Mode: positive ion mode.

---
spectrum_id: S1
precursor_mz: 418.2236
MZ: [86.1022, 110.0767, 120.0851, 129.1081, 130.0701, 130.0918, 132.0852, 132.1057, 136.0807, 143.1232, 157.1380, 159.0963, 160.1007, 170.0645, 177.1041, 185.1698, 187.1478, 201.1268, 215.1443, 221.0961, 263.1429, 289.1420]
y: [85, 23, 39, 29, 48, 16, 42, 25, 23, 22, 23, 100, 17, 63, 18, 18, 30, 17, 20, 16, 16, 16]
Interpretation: Losses from the precursor: C8H13NO5 to 215.1443. Retention 212 s.

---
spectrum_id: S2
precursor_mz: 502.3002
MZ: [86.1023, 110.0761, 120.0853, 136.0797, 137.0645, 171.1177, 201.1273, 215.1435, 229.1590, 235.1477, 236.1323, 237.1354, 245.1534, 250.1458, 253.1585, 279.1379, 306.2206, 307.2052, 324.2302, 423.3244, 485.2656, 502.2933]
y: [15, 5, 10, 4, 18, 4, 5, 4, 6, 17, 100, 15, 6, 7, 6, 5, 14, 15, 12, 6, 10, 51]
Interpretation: Formula candidates: C29H44NO4S+ 0.32. Retention 214 s.

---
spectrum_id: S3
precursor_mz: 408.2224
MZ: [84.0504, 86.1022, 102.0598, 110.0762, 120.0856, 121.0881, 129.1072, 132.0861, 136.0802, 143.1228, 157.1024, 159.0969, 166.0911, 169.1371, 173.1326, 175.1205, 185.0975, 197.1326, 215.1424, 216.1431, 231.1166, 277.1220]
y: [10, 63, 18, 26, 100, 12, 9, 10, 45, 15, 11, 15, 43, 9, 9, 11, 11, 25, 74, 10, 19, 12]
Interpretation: Low-mass fragments fit 157.1024 C12H13+. Retention 216 s.

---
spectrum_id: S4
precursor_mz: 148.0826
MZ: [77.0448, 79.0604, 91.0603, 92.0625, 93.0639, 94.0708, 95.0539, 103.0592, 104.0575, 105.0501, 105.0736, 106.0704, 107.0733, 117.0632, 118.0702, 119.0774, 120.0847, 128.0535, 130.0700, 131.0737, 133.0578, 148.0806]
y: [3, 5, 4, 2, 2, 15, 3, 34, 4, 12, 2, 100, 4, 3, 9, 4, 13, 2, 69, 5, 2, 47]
assignment: [null, null, null, null, null, null, null, "C5H11S+ (CH3NO lost)", null, null, null, "C4H12NS+ (C2H2O lost)", null, null, "C5H12NS+ (CH2O lost)", null, "C5H14NS+ (CO lost)", null, "C6H12NS+ (H2O lost)", null, null, "precursor"]
Interpretation: Ion C6H14NOS+, likely [M+H]+ of C6H13NOS; structure open. Retention 219 s.

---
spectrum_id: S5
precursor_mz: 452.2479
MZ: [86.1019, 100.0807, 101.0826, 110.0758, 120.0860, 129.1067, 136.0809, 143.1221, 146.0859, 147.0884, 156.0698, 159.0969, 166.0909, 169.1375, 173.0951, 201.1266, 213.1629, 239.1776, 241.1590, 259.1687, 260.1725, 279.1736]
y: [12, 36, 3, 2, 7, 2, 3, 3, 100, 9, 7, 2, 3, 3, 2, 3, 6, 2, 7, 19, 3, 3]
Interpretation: Ion formula probably C20H38NO10+. The call may need more than this one scan. Much of the strong signal is not assigned to this ion. Retention 219 s.

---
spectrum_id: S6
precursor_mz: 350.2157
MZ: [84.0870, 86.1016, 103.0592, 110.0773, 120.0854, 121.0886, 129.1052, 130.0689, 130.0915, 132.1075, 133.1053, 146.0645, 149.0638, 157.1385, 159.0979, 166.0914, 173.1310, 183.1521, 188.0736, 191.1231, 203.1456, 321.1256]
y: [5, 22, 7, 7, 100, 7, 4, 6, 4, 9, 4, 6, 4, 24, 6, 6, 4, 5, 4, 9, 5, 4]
assignment: [null, null, "C5H11S+", null, "C5H14NS+", null, null, "C6H12NS+", null, null, null, "C6H12NOS+", "C6H13O2S+", null, null, "C6H16NO2S+", null, null, "C8H14NO2S+", null, "C14H19O+", null]
Interpretation: Ion formula probably C20H32NO2S+. This scan alone may not settle the call. Retention 222 s.

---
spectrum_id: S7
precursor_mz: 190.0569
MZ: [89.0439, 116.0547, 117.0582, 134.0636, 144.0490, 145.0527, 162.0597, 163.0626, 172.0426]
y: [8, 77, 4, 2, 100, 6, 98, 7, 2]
assignment: ["C4H9S+", "C5H10NS+ (C2H2O3 lost)", null, null, "C6H10NOS+ (CH2O2 lost)", null, "C6H12NO2S+ (CO lost)", null, null]
Interpretation: Ion C7H12NO3S+, likely [M+H]+ of C7H11NO3S; structure open. Retention 224 s.

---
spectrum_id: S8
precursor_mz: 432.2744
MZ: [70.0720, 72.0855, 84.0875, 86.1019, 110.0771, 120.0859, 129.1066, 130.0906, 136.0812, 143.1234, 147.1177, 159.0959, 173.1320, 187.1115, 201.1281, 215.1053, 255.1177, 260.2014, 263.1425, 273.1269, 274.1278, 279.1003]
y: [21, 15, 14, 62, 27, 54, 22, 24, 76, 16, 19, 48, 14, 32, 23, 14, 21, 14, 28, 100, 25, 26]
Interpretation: Low-mass fragments fit 147.1177 C11H15+. Retention 226 s.

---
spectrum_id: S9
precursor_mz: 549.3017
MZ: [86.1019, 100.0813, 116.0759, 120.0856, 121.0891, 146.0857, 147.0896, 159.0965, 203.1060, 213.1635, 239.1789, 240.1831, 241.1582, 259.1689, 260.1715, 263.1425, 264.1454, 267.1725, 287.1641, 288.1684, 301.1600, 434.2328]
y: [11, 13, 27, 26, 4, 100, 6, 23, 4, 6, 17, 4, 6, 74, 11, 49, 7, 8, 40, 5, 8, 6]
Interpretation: Formula candidates: C29H45N2O6S+ 0.10. Retention 228 s.

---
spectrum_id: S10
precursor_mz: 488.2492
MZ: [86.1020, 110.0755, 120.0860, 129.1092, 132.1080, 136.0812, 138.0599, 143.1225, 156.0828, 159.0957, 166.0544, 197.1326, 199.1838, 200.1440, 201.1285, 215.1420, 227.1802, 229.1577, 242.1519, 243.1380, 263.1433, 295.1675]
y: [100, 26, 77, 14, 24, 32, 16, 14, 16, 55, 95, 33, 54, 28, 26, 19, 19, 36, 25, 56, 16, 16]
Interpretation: Low-mass fragments fit 156.0828 C11H10N+. Retention 228 s.

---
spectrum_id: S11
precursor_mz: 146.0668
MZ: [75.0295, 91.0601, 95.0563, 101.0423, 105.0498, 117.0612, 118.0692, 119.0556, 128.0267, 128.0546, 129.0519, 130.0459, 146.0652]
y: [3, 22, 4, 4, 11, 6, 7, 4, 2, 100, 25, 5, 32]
assignment: [null, null, null, "C5H9S+ (CH3NO lost)", null, null, "C5H12NS+ (CO lost)", null, null, "C6H10NS+ (H2O lost)", null, null, "precursor"]
Interpretation: Ion C6H12NOS+, likely [M+H]+ of C6H11NOS; structure open. Retention 230 s.

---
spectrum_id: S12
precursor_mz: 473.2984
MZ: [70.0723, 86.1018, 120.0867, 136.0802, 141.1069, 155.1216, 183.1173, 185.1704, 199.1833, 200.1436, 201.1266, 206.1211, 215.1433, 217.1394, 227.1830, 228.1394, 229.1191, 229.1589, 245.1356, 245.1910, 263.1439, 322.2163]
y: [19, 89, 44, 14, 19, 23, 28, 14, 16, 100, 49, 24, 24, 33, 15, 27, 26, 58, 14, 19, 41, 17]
assignment: [null, null, null, null, null, null, "C14H15+", null, "C11H23N2O+", "C14H18N+", null, null, "C15H19O+", null, null, "C15H18NO+", "C10H17N2O4+", "C16H21O+", "C19H17+", "C17H25O+", null, "C17H28N3O3+"]
Interpretation: Ion C22H41N4O7+, likely [M+H]+ of C22H40N4O7; structure open. This scan alone may not settle the call. Retention 233 s.

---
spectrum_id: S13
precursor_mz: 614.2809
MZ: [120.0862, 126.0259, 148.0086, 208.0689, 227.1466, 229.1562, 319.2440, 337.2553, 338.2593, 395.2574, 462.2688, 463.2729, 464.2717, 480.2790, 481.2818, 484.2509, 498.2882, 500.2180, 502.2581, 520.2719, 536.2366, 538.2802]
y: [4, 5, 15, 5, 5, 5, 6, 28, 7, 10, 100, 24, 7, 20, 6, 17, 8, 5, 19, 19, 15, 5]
assignment: [null, null, null, "C7H11N3NaO3+", "C16H19O+", null, null, null, null, null, "C29H36NO4+", null, null, null, null, null, null, null, null, null, "C27H35N3NaO7+ (C6H6 lost)", null]
Interpretation: Ion formula probably C33H41N3NaO7+. This ion alone may not settle the call. Retention 252 s.

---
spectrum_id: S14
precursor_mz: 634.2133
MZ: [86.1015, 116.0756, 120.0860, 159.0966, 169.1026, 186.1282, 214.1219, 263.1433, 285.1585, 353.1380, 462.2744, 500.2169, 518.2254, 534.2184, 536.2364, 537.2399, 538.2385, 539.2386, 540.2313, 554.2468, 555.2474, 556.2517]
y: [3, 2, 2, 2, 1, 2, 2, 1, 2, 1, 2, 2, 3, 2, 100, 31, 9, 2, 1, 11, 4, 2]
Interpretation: Ion formula probably C26H45KNO10S2+. This ion alone may not settle the call. Retention 252 s.

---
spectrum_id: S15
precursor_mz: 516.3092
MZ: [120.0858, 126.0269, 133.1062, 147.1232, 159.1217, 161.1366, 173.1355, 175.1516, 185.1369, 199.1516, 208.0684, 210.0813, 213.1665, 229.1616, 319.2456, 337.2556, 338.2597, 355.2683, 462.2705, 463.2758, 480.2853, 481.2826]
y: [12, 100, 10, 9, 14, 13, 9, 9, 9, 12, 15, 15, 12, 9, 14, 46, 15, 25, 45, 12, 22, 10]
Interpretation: Losses from the precursor: 2 H2O to 480.2853. Retention 261 s.

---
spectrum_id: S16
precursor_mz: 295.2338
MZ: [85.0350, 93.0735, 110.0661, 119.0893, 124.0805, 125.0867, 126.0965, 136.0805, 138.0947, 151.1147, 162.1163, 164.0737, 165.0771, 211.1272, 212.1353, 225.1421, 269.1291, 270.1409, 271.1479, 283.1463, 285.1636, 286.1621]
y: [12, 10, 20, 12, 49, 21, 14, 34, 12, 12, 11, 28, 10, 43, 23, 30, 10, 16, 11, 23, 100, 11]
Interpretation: No annotation. Retention 262 s.

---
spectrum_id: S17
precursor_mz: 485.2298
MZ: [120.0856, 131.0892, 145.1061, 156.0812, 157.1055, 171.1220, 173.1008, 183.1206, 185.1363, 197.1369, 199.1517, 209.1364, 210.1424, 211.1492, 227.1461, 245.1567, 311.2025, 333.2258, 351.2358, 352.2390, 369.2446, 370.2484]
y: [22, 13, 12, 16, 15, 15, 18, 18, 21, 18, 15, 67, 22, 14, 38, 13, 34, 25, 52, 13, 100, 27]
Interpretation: Ion formula probably C24H38O8P+. Much of the strong signal is not assigned to this ion. Retention 273 s.

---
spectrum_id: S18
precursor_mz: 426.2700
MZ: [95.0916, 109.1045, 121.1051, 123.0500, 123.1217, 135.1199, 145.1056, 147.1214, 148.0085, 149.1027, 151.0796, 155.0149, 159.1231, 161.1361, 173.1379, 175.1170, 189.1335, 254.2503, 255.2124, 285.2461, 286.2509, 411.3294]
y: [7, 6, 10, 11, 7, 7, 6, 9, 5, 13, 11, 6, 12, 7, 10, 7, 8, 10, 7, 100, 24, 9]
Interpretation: Ion formula probably C26H36NO4+. This scan alone may not settle the call. Retention 363 s.

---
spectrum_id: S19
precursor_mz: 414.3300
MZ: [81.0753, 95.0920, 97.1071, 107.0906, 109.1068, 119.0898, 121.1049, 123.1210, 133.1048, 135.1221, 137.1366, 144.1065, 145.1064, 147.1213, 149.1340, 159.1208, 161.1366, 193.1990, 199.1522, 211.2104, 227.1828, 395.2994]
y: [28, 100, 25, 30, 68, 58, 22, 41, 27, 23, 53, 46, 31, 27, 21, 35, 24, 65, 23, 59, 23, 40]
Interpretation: Low-mass fragments fit 149.1340 C11H17+. Retention 365 s.

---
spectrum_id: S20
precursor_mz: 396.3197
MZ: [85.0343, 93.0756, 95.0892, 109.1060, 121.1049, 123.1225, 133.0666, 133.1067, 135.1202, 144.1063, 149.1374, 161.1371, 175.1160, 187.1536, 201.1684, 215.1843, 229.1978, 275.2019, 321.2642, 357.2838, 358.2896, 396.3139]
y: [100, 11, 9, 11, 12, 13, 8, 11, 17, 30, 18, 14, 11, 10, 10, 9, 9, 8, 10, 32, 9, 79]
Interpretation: No confident match or formula. Retention 373 s.

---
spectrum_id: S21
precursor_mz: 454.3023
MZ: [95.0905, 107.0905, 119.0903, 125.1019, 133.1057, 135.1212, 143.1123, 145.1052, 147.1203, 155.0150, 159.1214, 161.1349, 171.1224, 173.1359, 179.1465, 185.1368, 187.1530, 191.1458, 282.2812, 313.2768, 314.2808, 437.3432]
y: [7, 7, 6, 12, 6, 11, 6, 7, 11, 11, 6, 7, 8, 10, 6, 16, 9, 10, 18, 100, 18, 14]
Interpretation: Formula candidates: C25H44NO4S+ 0.17. Retention 398 s.

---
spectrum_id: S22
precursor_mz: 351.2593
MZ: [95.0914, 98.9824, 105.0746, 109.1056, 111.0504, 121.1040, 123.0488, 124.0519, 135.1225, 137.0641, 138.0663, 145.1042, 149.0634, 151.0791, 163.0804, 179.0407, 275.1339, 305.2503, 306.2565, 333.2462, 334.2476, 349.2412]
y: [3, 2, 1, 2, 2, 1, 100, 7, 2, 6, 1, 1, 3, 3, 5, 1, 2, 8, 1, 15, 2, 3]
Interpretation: Formula candidates: C18H39O4S+ 0.12. Retention 398 s.

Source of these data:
Species: Mus musculus
Instrument: impact
Preparation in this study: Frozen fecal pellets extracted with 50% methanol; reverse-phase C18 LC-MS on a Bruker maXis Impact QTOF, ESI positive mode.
Sample metadata: latitude and longitude as deposited: 32.84 N, 117.26 W; treatment: Trypanosoma cruzi infection (CL+Luc); material: feces; infection phase: post; time: day 17 post-infection; extract: 50% methanol; health: Chagas disease (infected); method: LC-MS C18 positive ESI, maXis Impact
MassIVE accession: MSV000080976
